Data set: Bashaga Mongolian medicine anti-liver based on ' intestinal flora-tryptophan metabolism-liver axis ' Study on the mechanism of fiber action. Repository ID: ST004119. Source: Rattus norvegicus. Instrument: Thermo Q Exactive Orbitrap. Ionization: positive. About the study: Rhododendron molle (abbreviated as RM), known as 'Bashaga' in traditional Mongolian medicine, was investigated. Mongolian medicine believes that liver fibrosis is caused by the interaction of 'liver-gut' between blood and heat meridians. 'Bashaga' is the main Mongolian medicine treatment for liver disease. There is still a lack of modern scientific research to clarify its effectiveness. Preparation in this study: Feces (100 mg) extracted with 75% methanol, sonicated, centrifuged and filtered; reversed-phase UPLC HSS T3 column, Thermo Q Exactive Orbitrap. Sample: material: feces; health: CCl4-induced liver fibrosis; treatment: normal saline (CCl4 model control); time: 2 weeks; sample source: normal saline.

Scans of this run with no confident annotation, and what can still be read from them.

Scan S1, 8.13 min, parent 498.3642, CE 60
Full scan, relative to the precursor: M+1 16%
Masse 73.0292 Int. 1000 [C3H5O2+], Masse 89.0604 Int. 340 [C4H9O2+], Masse 57.0708 Int. 191 [C4H9+], Masse 71.0863 Int. 187 [C5H11+], Masse 85.1019 Int. 62 [C6H13+], Masse 133.0862 Int. 59 [C6H13O3+], Masse 87.0448 Int. 43 [C4H7O2+]
Ion formula probably C24H52NO9+. The call may need more than this one scan.

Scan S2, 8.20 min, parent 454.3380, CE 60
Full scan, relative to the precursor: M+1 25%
Masse 73.0292 Int. 1000 [C3H5O2+], Masse 89.0604 Int. 323 [C4H9O2+], Masse 57.0708 Int. 177 [C4H9+], Masse 71.0863 Int. 150 [C5H11+], Masse 85.1019 Int. 131 [C6H13+], Masse 133.0860 Int. 112 [C6H13O3+], Masse 70.0661 Int. 46
Ion formula probably C22H48NO8+.

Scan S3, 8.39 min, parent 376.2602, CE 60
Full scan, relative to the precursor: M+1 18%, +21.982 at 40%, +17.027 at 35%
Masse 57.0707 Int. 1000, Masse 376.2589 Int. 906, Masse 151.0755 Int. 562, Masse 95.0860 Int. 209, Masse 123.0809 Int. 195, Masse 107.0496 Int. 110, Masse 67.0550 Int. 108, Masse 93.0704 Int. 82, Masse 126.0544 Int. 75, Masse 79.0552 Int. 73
By mass alone: 123.0809 C8H11O+, 107.0496 C7H7O+, 95.0860 C7H11+, 93.0704 C7H9+, 67.0550 C5H7+.

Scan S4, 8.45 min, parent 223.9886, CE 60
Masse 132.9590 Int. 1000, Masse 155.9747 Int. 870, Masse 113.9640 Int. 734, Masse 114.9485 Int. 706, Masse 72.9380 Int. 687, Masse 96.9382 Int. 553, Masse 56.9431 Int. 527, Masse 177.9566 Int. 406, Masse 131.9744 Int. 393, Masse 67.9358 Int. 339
Likely inorganic or metal-containing ion.

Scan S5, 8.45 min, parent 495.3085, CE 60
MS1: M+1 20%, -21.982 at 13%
Masse 98.9847 Int. 1000 [H4O4P+], Masse 155.0107 Int. 307 [C3H8O5P+], Masse 67.0551 Int. 86 [C5H7+], Masse 81.0708 Int. 81 [C6H9+], Masse 95.0861 Int. 81 [C7H11+], Masse 57.0344 Int. 46 [C3H5O+], Masse 55.0552 Int. 42 [C4H7+]
Ion C24H48O8P+, likely [M+H]+ of C24H47O8P; structure open.

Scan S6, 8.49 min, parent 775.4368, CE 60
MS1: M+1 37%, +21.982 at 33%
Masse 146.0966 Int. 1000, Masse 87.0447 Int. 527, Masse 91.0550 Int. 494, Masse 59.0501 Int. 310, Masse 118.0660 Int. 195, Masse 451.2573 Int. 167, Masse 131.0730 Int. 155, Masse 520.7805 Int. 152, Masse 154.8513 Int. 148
By mass alone: 146.0966 C10H12N+, 118.0660 C8H8N+, 91.0550 C7H7+, 87.0447 C4H7O2+.

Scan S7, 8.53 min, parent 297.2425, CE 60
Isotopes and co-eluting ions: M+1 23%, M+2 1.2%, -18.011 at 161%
Masse 71.0864 Int. 1000 [C5H11+], Masse 81.0707 Int. 723 [C6H9+], Masse 67.0551 Int. 669 [C5H7+], Masse 99.0810 Int. 578 [C6H11O+], Masse 55.0552 Int. 522 [C4H7+], Masse 79.0549 Int. 456 [C6H7+], Masse 95.0861 Int. 367 [C7H11+], Masse 91.0549 Int. 329 [C7H7+], Masse 147.1169 Int. 315 [C11H15+], Masse 93.0705 Int. 290 [C7H9+]
A weak lead: FA 18:2;O, C18H32O3, [M+H]+.

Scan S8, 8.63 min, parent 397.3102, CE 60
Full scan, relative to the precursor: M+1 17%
Masse 95.0863 Int. 1000 [C7H11+], Masse 105.0702 Int. 709 [C8H9+], Masse 119.0858 Int. 705 [C9H11+], Masse 79.0549 Int. 662 [C6H7+], Masse 107.0861 Int. 631 [C8H11+], Masse 67.0551 Int. 592 [C5H7+], Masse 91.0548 Int. 560 [C7H7+], Masse 81.0705 Int. 544 [C6H9+], Masse 93.0704 Int. 457 [C7H9+], Masse 55.0551 Int. 228 [C4H7+]
Ion formula probably C27H41O2+.

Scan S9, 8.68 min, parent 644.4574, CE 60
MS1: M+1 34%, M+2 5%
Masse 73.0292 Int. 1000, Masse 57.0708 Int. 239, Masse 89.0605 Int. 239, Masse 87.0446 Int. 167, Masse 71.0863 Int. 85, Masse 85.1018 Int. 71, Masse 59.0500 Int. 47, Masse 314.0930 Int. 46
Ranked ion formulas (unconfirmed): C31H66NO12+, score 0.57. If right, neutral C31H62O12, [M+NH4]+. Under C31H66NO12+: fragments: 89.0605 C4H9O2+, 87.0446 C4H7O2+, 85.1018 C6H13+, 73.0292 C3H5O2+, 71.0863 C5H11+, 59.0500 C3H7O+, 57.0708 C4H9+.

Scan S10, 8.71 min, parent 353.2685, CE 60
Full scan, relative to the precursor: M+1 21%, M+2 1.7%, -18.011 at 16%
Masse 67.0551 Int. 1000 [C5H7+], Masse 81.0706 Int. 775 [C6H9+], Masse 79.0550 Int. 508 [C6H7+], Masse 95.0861 Int. 413 [C7H11+], Masse 93.0704 Int. 377 [C7H9+], Masse 91.0549 Int. 272 [C7H7+], Masse 261.2211 Int. 197, Masse 55.0551 Int. 195 [C4H7+], Masse 109.1017 Int. 176 [C8H13+], Masse 107.0860 Int. 156 [C8H11+]
A weak lead: MG 18:3, C21H36O4, [M+H]+.

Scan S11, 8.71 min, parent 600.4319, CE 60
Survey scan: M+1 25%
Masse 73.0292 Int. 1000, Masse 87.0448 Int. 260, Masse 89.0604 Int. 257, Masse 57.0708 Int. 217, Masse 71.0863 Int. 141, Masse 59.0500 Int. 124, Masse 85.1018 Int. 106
Ranked ion formulas (unconfirmed): C29H62NO11+, score 0.85. If right, neutral C29H58O11, [M+NH4]+. Under C29H62NO11+: fragments: 89.0604 C4H9O2+, 87.0448 C4H7O2+, 85.1018 C6H13+, 73.0292 C3H5O2+, 71.0863 C5H11+, 59.0500 C3H7O+, 57.0708 C4H9+.

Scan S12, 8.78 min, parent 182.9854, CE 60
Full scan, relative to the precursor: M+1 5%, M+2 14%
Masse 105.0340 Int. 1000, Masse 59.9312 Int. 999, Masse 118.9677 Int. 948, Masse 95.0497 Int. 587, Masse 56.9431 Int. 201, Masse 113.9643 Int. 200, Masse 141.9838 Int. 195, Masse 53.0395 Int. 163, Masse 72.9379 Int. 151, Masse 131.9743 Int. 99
Likely inorganic or metal-containing ion.

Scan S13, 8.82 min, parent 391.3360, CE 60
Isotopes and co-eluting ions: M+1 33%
Masse 95.0861 Int. 1000 [C7H11+], Masse 81.0706 Int. 932 [C6H9+], Masse 391.3357 Int. 766 [C29H43+ (precursor)], Masse 67.0551 Int. 732 [C5H7+], Masse 105.0704 Int. 642 [C8H9+], Masse 55.0551 Int. 598 [C4H7+], Masse 119.0858 Int. 549 [C9H11+], Masse 91.0549 Int. 492 [C7H7+], Masse 107.0860 Int. 463 [C8H11+], Masse 133.1014 Int. 452 [C10H13+]
Ion formula probably C29H43+.

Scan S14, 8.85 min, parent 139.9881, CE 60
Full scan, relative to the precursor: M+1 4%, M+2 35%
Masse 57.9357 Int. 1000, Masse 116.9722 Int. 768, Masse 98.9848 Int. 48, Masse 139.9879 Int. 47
Likely inorganic or metal-containing ion.

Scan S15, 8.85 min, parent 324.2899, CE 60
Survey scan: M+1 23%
Masse 62.0610 Int. 1000 [C2H8NO+], Masse 67.0551 Int. 497 [C5H7+], Masse 81.0707 Int. 330 [C6H9+], Masse 55.0552 Int. 285 [C4H7+], Masse 95.0862 Int. 208 [C7H11+], Masse 79.0550 Int. 185 [C6H7+], Masse 69.0707 Int. 138 [C5H9+], Masse 91.0549 Int. 97 [C7H7+], Masse 93.0706 Int. 94 [C7H9+], Masse 109.1016 Int. 63 [C8H13+]
A weak lead: NAE 18:2, C20H37NO2, [M+H]+.
